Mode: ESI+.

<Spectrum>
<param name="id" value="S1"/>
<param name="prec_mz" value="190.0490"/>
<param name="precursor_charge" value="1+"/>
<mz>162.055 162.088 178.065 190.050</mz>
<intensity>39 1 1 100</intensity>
<annotation>"C9H8NO2+ (CO lost)" "" "" "precursor"</annotation>
</Spectrum>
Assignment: Tentatively Kynurenic acid, O=C(O)c1cc(=O)c2ccccc2[nH]1 (C10H7NO3, [M+H]+). Confidence 0.61. Observed at 3.1 min.
Structure candidates for C10H7NO3 [M+H]+, most likely first: Kynurenic acid, O=C(O)c1cc(=O)c2ccccc2[nH]1: 0.61 | 8-hydroxy-2-quinolinecarboxylic acid, O=C(O)c1ccc2cccc(O)c2n1: 0.05 | other: 0.34

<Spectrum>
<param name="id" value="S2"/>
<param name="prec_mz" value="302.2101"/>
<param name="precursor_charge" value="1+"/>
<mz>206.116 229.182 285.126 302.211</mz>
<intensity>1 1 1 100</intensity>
<annotation>"C12H16NO2+ (C7H12 lost)" "C16H23N+•" "" "precursor"</annotation>
</Spectrum>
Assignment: The ion is C19H28NO2+. Confidence 0.95. Observed at 3.4 min.
Structure candidates for C19H29NO3 [M+H-H2O]+, most likely first: Dihydrotetrabenazine, COc1cc2c(cc1OC)C1CC(O)C(CC(C)C)CN1CC2: 0.30 | other: 0.70

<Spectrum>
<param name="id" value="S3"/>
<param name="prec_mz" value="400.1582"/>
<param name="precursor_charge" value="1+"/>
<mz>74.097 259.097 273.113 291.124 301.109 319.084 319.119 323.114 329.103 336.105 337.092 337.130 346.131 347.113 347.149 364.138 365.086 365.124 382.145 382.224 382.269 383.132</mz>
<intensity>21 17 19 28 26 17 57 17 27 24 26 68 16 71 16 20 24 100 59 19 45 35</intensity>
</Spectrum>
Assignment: Best ion formula, uncertain: C18H26NO9+. A better scan would help confirm this. Observed at 3.6 min.

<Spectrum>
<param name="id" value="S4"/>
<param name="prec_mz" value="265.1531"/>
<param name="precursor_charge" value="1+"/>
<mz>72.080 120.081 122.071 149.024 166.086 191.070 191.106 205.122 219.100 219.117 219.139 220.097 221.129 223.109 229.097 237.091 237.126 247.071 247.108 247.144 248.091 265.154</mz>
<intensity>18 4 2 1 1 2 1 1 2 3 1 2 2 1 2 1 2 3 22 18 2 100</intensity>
<annotation>"C4H10N+ (C10H11NO3 lost)" "C8H10N+ (C6H11NO3 lost)" "" "" "C9H12NO2+ (C5H9NO lost)" "C11H11O3+ (C3H10N2 lost)" "C12H15O2+ (C2H6N2O lost)" "C13H17O2+ (CH4N2O lost)" "C13H15O3+ (CH6N2 lost)" "" "" "C12H14NO3+ (C2H7N lost)" "C12H17N2O2+ (C2H4O lost)" "" "" "" "" "" "" "C14H19N2O2+ (H2O lost)" "" "precursor"</annotation>
</Spectrum>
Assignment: C14H21N2O3+; most likely C14H20N2O3 as [M+H]+. No structure assigned. Likely class: Carboxylic acids and derivatives. Confidence 0.90. Observed at 2.2 min.

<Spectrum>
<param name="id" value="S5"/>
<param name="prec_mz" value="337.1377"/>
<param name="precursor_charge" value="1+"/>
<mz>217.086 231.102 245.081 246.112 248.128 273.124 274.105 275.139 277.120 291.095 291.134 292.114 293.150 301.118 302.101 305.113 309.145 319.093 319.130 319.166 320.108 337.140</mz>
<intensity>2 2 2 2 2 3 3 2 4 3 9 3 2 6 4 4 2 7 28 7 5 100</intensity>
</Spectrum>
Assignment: Best ion formula, uncertain: C16H21N2O6+. Observed at 2.8 min.

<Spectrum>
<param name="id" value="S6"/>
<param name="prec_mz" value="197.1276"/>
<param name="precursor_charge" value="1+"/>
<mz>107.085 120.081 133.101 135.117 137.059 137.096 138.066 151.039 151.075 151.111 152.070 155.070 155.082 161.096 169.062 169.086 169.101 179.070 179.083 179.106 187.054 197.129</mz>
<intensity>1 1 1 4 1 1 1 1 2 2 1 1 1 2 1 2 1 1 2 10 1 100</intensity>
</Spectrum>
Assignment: Best ion formula, uncertain: C10H17N2O2+. This ion alone may not settle the call. Observed at 0.9 min.

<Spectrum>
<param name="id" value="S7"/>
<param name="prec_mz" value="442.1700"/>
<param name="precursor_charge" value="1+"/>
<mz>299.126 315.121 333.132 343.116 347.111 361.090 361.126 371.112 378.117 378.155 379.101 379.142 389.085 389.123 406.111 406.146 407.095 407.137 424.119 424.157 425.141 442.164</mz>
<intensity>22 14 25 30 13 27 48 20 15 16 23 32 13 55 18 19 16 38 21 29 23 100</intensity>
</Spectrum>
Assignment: Mass differences fit CH2O2 + H2O to 378.155. Formula: undetermined. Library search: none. Observed at 3.6 min.

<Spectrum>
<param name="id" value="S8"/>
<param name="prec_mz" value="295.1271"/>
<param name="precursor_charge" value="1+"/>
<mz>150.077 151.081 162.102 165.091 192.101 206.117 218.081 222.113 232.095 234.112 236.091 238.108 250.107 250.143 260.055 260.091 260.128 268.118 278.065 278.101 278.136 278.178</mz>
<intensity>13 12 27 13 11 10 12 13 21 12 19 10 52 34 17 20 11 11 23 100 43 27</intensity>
<annotation>"C8H10N2O+•" "" "" "C10H13O2+ (C4H6N2O3 lost)" "C11H14NO2+ (C3H5NO3 lost)" "C12H16NO2+ (C2H3NO3 lost)" "C12H12NO3+ (C2H7NO2 lost)" "C12H16NO3+ (C2H3NO2 lost)" "" "C13H16NO3+ (CH3NO2 lost)" "C12H14NO4+ (C2H5NO lost)" "C12H16NO4+ (C2H3NO lost)" "C13H16NO4+ (CH3NO lost)" "" "" "C14H14NO4+ (H2O + NH3 lost)" "" "C13H18NO5+ (HCN lost)" "" "C14H16NO5+ (NH3 lost)" "" ""</annotation>
</Spectrum>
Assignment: Best ion formula, uncertain: C14H19N2O5+. Confidence 0.86. Observed at 3.2 min.

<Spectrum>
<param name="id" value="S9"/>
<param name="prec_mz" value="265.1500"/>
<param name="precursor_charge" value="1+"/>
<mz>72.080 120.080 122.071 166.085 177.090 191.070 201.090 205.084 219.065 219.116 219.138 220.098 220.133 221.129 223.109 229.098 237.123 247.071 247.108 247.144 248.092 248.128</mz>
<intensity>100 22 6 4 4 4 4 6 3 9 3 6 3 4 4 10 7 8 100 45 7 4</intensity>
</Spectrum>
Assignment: By mass alone: 72.080 C4H10N+. Formula: undetermined. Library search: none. Observed at 2.4 min.

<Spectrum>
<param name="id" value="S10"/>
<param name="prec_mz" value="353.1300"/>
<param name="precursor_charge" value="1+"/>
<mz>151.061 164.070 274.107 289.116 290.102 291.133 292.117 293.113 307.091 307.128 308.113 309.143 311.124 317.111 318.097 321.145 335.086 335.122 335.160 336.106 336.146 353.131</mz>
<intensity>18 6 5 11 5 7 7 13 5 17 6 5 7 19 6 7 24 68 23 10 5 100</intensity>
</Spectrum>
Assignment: Likely calcium adduct ion: CaC11H27N3O5S+. Confidence 0.53. Observed at 2.7 min.

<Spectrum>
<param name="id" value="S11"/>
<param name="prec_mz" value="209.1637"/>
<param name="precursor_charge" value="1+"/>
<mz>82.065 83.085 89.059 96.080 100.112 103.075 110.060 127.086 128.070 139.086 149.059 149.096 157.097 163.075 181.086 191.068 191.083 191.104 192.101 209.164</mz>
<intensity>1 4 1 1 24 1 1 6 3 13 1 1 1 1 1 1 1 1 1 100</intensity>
<annotation>"" "C6H11+ (C6H10N2O lost)" "" "C6H10N+ (C6H11NO lost)" "C6H14N+ (C6H7NO lost)" "" "C6H8NO+ (C6H13N lost)" "C6H11N2O+ (C6H10 lost)" "" "C7H11N2O+ (C5H10 lost)" "" "" "" "" "" "" "" "" "" "precursor"</annotation>
</Spectrum>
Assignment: C12H21N2O+; most likely C12H20N2O as [M+H]+. No structure assigned. Confidence 0.89. Observed at 3.1 min.

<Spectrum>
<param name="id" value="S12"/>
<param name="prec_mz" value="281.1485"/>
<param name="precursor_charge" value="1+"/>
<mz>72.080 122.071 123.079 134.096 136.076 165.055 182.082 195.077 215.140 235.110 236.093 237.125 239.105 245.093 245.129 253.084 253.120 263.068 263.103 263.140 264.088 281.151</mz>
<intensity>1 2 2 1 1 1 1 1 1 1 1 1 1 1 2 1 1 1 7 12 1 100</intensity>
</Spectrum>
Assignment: Mass differences fit 2 H2O to 245.129. By mass alone: 136.076 C8H10NO+, 134.096 C9H12N+, 122.071 C6H8N3+, 72.080 C4H10N+. Formula: undetermined. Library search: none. Observed at 1.1 min.

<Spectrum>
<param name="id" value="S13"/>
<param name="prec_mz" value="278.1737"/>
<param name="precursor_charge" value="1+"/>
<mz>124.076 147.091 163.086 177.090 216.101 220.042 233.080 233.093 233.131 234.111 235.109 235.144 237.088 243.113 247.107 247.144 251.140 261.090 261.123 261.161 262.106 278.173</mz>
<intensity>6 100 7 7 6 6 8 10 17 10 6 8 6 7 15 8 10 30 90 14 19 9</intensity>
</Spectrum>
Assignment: By mass alone: 124.076 C7H10NO+. Formula: undetermined. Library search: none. Observed at 2.7 min.

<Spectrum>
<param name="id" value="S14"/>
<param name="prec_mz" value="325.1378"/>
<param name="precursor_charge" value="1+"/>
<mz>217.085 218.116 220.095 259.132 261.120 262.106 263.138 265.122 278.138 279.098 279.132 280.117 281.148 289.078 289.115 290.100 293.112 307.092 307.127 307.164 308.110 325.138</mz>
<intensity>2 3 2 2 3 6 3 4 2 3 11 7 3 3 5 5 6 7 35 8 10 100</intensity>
<annotation>"C13H13O3+ (C2H8N2O3 lost)" "C13H16NO2+ (C2H5NO4 lost)" "" "" "" "C14H16NO4+ (CH5NO2 lost)" "C14H19N2O3+ (CH2O3 lost)" "" "" "" "C14H19N2O4+ (CH2O2 lost)" "C14H18NO5+ (CH3NO lost)" "C14H21N2O4+ (CO2 lost)" "" "" "" "C14H17N2O5+ (CH4O lost)" "" "C15H19N2O5+ (H2O lost)" "" "" "precursor"</annotation>
</Spectrum>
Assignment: C15H21N2O6+; most likely C15H20N2O6 as [M+H]+. No structure assigned. Confidence 0.78. Observed at 2.7 min.

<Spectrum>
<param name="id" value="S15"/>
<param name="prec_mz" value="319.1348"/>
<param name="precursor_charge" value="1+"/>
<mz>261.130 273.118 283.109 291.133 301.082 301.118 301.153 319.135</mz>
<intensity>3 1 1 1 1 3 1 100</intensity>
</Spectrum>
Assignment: Likely calcium adduct ion: CaC12H27N2O3S+. Confidence 0.67. Observed at 3.4 min.

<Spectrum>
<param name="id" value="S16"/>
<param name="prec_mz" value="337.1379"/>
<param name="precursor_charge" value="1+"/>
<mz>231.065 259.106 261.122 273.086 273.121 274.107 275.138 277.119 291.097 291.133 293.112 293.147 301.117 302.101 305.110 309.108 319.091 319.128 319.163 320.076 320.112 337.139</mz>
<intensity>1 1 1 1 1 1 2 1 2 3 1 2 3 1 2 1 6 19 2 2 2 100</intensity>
<annotation>"C13H11O4+ (C3H10N2O2 lost)" "C14H15N2O3+ (C2H6O3 lost)" "C14H17N2O3+ (C2H4O3 lost)" "C14H13N2O4+ (C2H8O2 lost)" "" "C15H16NO4+ (CH5NO2 lost)" "C15H19N2O3+ (CH2O3 lost)" "" "C14H15N2O5+ (C2H6O lost)" "C15H19N2O4+ (CH2O2 lost)" "C14H17N2O5+ (C2H4O lost)" "" "C16H17N2O4+ (2 H2O lost)" "C16H16NO5+ (H2O + NH3 lost)" "" "C14H17N2O6+ (C2H4 lost)" "" "C16H19N2O5+ (H2O lost)" "" "" "C16H18NO6+ (NH3 lost)" "precursor"</annotation>
</Spectrum>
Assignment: Best ion formula, uncertain: C16H21N2O6+. Confidence 0.85. Observed at 1.5 min.

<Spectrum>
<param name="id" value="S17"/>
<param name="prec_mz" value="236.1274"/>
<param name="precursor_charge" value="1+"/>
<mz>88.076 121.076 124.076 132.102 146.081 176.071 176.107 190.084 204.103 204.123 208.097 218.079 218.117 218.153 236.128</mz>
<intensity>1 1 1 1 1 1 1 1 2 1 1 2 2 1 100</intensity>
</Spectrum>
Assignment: Best ion formula, uncertain: C13H18NO3+. Observed at 1.0 min.

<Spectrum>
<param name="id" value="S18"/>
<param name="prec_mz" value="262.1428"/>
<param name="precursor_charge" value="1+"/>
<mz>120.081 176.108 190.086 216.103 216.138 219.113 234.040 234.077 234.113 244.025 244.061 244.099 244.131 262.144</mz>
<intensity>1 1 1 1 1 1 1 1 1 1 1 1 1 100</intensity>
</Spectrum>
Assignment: Best ion formula, uncertain: C15H20NO3+. This ion alone may not settle the call. Observed at 1.5 min.

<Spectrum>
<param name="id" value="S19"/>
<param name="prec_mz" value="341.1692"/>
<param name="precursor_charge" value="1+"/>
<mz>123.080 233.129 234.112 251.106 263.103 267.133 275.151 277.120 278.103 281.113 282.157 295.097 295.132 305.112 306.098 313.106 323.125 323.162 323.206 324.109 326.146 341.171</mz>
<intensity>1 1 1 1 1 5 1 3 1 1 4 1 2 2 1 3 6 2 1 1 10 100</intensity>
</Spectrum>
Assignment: By mass alone: 123.080 C8H11O+. Formula: undetermined. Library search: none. Observed at 2.8 min.

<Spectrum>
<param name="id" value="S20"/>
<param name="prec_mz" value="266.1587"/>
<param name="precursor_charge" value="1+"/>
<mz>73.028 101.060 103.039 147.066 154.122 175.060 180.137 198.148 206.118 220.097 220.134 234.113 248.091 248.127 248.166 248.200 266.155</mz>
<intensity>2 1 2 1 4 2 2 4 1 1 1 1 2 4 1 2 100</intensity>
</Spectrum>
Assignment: By mass alone: 154.122 C9H16NO+, 103.039 C4H7O3+, 101.060 C5H9O2+, 73.028 C3H5O2+. Formula: undetermined. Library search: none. Observed at 0.8 min.

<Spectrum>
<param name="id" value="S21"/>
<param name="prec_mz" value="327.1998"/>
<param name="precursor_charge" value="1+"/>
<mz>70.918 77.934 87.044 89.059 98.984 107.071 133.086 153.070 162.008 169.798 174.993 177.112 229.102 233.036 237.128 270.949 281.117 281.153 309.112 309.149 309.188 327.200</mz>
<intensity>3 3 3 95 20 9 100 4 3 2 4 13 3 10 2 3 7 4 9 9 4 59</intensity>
<annotation>"" "" "" "C4H9O2+" "" "C4H11O3+" "C6H13O3+ (C8H18O5 lost)" "C12H9+ (C2H22O8 lost)" "" "" "" "C8H17O4+ (C6H14O4 lost)" "" "" "" "" "" "" "" "" "" "precursor"</annotation>
</Spectrum>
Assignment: [M+H]+ of C14H30O8, probably heptaethylene glycol, OCCOCCOCCOCCOCCOCCOCCO. Confidence 0.83. Observed at 0.8 min.
Structure candidates for C14H30O8 [M+H]+, most likely first: heptaethylene glycol, OCCOCCOCCOCCOCCOCCOCCO: 0.83 | other: 0.17

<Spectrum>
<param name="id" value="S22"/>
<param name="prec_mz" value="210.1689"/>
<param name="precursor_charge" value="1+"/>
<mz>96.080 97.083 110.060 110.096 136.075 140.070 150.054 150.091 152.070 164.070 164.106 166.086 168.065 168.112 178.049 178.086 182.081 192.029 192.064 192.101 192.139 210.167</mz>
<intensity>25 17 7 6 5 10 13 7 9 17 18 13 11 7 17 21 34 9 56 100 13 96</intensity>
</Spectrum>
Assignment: Formula: undetermined. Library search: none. Observed at 2.0 min.

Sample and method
Source given for the study: environmental samples
Instrument: LTQ Orbitrap Elite
Preparation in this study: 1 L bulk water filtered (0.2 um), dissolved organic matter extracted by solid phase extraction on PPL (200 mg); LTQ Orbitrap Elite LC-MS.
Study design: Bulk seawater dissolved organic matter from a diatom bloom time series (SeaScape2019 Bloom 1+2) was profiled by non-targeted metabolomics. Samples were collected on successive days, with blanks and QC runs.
Material: bulk seawater dissolved organic matter
Extract: solid phase extraction, PPL 200 mg
Project: IIN - SeaScape2019 Bloom1+2 Bulk Water Community Metabolome (DOM)
